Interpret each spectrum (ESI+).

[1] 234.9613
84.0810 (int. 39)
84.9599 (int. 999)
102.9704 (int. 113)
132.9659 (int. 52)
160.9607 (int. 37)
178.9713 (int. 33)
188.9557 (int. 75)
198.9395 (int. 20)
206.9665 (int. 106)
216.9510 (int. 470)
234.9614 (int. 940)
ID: Reads as inorganic or metal-containing ion. Estimated probability 0.80. Elutes at 50 s.

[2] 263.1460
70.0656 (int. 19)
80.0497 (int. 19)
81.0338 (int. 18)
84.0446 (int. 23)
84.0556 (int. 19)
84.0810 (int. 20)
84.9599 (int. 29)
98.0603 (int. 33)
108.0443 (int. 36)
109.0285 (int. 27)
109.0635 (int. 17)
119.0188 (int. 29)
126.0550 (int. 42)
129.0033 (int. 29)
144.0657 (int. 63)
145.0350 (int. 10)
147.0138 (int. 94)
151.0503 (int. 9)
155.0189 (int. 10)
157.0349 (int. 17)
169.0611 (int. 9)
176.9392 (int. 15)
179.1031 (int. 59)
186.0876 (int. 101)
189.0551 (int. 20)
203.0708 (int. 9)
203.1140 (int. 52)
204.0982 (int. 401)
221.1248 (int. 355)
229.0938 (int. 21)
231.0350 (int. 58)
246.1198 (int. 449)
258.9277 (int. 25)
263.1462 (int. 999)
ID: Tentatively Streptidine, NC(N)=NC1C(O)C(O)C(O)C(N=C(N)N)C1O (C8H18N6O4, [M+H]+). Likely class: Organooxygen compounds. Estimated probability 0.52. Elutes at 52 s.
Ranked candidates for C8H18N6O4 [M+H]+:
  0.52 Streptidine, NC(N)=NC1C(O)C(O)C(O)C(N=C(N)N)C1O
  0.05 NN=CNC1C(O)C(O)C(O)C(N=C(N)N)C1O
  0.43 other
Peaks:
  70.0656 C4H8N+
  80.0497 C5H6N+
  84.0446 C4H6NO+
  84.0556 C3H6N3+
  84.0810 C5H10N+
  98.0603 C5H8NO+
  186.0876 C7H12N3O3+ (CH7N3O lost)
  203.1140 C7H15N4O3+ (CH4N2O lost)
  204.0982 C7H14N3O4+ (CH5N3 lost)
  221.1248 C7H17N4O4+ (CH2N2 lost)
  246.1198 C8H16N5O4+ (NH3 lost)
  263.1462 precursor

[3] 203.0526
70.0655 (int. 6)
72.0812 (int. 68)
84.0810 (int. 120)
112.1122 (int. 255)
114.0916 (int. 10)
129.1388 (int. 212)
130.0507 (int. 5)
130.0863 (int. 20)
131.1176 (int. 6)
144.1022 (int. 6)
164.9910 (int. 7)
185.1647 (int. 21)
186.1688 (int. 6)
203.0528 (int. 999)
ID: No confident formula. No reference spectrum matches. Elutes at 53 s.

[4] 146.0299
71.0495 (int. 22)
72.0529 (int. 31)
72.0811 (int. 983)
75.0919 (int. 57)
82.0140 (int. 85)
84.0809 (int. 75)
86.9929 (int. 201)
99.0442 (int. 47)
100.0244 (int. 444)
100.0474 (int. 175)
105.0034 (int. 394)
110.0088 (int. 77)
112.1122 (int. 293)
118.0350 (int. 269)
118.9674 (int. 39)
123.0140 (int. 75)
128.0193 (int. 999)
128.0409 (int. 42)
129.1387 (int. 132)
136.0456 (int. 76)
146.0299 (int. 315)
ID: Likely magnesium adduct ion: MgC3H8NO4+. Estimated probability 0.55. Elutes at 49 s.

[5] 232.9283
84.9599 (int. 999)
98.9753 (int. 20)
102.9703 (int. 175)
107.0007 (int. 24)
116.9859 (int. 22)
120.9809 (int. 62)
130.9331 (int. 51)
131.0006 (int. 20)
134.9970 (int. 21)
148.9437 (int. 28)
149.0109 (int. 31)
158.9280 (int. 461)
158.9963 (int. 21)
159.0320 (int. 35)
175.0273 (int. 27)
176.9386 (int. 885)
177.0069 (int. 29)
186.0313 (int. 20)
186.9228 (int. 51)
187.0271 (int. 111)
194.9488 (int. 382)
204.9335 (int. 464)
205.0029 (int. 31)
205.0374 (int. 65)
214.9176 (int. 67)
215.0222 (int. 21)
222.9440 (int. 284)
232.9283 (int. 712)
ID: Reads as inorganic or metal-containing ion. Estimated probability 0.80. Elutes at 50 s.

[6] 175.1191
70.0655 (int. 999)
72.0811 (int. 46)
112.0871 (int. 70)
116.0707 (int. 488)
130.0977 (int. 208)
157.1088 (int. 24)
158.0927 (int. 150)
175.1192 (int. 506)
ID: Likely Arginine, NC(N)=NCCCC(N)C(=O)O (C6H14N4O2, [M+H]+). Likely class: Carboxylic acids and derivatives. Estimated probability 0.84. Elutes at 56 s.
Ranked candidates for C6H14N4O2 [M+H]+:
  0.84 Arginine, NC(N)=NCCCC(N)C(=O)O
  0.16 other
Peaks:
  70.0655 C4H8N+
  72.0811 C4H10N+
  112.0871 C5H10N3+ (CH5NO2 lost)
  116.0707 C5H10NO2+ (*CCCC(N)C(=O)O)
  130.0977 C5H12N3O+ (CH3NO lost)
  158.0927 C6H12N3O2+ (NH3 lost)
  175.1192 precursor

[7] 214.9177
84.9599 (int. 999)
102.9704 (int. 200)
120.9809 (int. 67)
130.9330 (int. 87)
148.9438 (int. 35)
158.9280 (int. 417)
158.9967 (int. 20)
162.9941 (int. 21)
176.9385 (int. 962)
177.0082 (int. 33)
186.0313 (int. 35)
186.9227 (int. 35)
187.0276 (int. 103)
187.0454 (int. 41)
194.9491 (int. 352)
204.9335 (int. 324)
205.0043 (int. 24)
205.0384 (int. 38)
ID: Reads as inorganic or metal-containing ion. Estimated probability 0.80. Elutes at 50 s.

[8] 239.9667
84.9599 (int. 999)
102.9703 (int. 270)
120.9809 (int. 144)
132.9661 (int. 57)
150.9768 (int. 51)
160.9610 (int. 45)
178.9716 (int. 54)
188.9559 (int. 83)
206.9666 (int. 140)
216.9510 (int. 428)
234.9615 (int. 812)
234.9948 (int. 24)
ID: Reads as inorganic or metal-containing ion. Estimated probability 0.80. Elutes at 51 s.

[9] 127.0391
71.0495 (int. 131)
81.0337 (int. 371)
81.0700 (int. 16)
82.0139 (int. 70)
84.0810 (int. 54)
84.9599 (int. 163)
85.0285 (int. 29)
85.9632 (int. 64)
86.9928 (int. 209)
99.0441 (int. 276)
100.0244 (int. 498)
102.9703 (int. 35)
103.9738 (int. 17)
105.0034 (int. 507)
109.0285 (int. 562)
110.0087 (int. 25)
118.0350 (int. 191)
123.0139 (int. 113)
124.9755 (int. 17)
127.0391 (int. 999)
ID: Tentative composition C6H7O3+. Elutes at 50 s.

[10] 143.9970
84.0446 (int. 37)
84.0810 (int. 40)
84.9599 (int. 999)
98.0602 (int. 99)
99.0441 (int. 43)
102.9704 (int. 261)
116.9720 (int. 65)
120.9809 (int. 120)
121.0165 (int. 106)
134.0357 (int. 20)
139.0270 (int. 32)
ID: Reads as inorganic or metal-containing ion. Estimated probability 0.80. Elutes at 51 s.

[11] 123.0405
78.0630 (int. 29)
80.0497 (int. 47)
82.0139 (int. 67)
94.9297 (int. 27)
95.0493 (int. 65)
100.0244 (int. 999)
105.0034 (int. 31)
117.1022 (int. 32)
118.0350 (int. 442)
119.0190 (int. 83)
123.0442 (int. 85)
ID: Likely magnesium adduct ion: MgC4H7N2O+. Estimated probability 0.90. Elutes at 52 s.

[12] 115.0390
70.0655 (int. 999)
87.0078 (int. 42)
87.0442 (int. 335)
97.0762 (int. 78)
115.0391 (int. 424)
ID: Precursor loses CO to 87.0442. Small ions: 87.0442 C4H7O2+. No confident formula. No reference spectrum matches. Elutes at 57 s.

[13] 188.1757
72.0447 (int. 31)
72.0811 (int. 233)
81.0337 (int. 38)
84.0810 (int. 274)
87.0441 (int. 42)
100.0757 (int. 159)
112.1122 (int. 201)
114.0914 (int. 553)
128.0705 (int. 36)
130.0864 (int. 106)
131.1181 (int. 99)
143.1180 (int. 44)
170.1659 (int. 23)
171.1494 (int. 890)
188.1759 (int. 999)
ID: Likely N1-Acetylspermidine, CC(=O)NCCCNCCCCN (C9H21N3O, [M+H]+). Likely class: Carboximidic acids and derivatives. Estimated probability 0.85. Elutes at 54 s.
Ranked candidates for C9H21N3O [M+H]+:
  0.85 N1-Acetylspermidine, CC(=O)NCCCNCCCCN
  0.15 other
Peaks:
  72.0811 C4H10N+ (*CCCCN)
  81.0337 C5H5O+
  84.0810 C5H10N+
  100.0757 C5H10NO+ (*CCCNC(C)=O)
  112.1122 C7H14N+ (C2H8N2O lost)
  114.0914 C6H12NO+ (C3H10N2 lost)
  131.1181 C6H15N2O+ (*CNCCCNC(C)=O)
  143.1180 C7H15N2O+ (C2H7N lost)
  171.1494 C9H19N2O+ (NH3 lost)
  188.1759 precursor

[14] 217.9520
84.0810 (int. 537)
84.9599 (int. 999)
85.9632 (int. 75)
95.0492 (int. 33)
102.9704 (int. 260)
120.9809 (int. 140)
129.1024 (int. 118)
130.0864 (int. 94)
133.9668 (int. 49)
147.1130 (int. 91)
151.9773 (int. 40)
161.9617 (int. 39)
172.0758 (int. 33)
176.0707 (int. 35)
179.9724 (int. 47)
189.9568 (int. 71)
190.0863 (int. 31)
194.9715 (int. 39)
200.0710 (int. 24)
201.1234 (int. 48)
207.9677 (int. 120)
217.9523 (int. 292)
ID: Reads as inorganic or metal-containing ion. Estimated probability 0.80. Elutes at 51 s.

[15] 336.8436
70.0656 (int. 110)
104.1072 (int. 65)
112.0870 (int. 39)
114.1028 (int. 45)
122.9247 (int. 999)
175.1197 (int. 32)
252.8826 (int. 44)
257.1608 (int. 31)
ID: Reads as inorganic or metal-containing ion. A better scan would help confirm this. Estimated probability 0.74. Elutes at 55 s.

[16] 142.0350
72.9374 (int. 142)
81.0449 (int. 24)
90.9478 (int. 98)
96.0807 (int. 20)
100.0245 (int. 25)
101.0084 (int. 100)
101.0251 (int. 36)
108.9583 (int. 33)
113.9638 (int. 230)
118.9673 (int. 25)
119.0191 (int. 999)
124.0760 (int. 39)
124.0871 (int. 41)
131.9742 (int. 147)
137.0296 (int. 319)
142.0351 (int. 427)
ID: Likely magnesium adduct ion: MgC4H8NO3+. Estimated probability 0.65. Elutes at 51 s.

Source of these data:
Instrument: Q Exactive
Method: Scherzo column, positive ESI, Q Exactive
Run type: pooled QC
Data set: Tomato Endophyte Positive Mode
Tags: Tomato, Endophyte
